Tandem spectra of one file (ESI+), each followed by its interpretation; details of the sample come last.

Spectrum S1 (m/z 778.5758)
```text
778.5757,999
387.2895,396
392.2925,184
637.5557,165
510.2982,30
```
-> A weak lead: PE O-40:6, C45H80NO7P, [M+H]+. Confidence 0.55. Eluted at 444 s.
Peak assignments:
778.5757: C45H81NO7P+ precursor
637.5557: C43H73O3+ loss of C2H8NO4P
510.2982: C27H45NO6P+
387.2895: C25H39O3+

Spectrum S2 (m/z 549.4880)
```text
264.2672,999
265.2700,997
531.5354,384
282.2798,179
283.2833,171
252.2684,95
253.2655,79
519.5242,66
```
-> Tentative composition C35H65O4+. Another ion of the same compound would help confirm this. Eluted at 447 s.

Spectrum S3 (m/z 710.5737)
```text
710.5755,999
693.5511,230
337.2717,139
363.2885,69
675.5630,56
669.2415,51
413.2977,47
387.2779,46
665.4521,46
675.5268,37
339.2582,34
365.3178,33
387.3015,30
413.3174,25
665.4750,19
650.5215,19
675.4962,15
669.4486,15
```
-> Tentative composition C45H76NO5+. A better scan would help confirm this. Eluted at 448 s.

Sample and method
Species: Mus musculus
Material: tibialis anterior skeletal muscle
Method: positive mode
Genotype: wild type
Study: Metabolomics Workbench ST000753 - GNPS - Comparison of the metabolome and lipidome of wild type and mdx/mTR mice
Keywords: Metabolomics Workbench, ST000753, MS analysis
Accession: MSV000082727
